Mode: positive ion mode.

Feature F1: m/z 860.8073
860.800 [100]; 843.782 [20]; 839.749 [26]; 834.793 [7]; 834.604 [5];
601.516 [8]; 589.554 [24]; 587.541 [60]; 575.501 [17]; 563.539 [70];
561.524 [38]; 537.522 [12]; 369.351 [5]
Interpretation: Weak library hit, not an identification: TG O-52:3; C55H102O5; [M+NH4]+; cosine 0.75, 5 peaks. No confident formula. Neutral losses: NH3 to 843.782. RT 10.8 min.

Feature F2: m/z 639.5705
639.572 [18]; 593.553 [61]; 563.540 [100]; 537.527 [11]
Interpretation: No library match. Candidate ion formulas, none certain: C38H75N2O5+ (90% of fragment height). RT 10.9 min.

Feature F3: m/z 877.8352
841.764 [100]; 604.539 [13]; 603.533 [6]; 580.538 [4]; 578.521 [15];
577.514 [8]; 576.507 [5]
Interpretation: Best ion formula, uncertain: C55H109N2O5+. This ion alone may not settle the call. RT 10.9 min.

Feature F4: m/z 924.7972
924.809 [37] = C59H106NO6+ (precursor); 880.829 [22]; 607.566 [52] = C39H75O4+; 579.535 [100] = C37H71O4+
Interpretation: Best ion formula, uncertain: C59H106NO6+. (p = 0.61). RT 11.0 min.

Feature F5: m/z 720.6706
720.670 [18] = C49H86NO2+ (precursor); 659.598 [100] = C46H77NO+•; 369.351 [47] = C27H45+
Interpretation: Best ion formula, uncertain: C49H86NO2+. A better scan would help confirm this. (p = 0.85). RT 11.1 min.

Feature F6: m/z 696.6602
696.662 [27] = C47H86NO2+ (precursor); 581.541 [5]; 369.351 [100] = C27H45+
Interpretation: A weak lead: CE 20:1, C47H82O2, [M+NH4]+. (p = 0.93). RT 11.3 min.

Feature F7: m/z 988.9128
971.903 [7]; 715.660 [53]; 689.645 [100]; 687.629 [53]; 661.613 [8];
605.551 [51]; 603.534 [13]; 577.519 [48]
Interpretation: Best ion formula, uncertain: C63H120NO6+. The selected precursor is its M+2 isotope peak. (p = 0.50). RT 11.5 min.

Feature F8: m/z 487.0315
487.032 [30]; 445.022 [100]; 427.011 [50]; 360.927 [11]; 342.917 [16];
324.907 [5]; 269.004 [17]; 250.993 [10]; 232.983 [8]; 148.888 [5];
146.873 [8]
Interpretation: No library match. No confident formula. Neutral losses: C2H2O to 445.022, C2H4O2 to 427.011. RT 12.2 min.

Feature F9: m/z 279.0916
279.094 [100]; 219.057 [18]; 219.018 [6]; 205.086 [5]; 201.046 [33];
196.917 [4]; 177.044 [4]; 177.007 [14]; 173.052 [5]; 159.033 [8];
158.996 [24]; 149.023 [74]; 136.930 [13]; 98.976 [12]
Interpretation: Ion formula C18H16OP+; adduct and structure open. Much of the strong signal is not assigned to this ion. RT 13.5 min.

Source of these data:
Sample origin: Rattus norvegicus
Preparation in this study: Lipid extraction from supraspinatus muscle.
Study design: Rats received bilateral rotator cuff tears of the supraspinatus muscle. Muscle lipidomes were profiled at 0, 10, 30 and 60 days after surgery to follow changes over time.
Material: supraspinatus muscle
Health: rotator cuff tear
Time: 10 days after surgery
Setting: right shoulder
Title: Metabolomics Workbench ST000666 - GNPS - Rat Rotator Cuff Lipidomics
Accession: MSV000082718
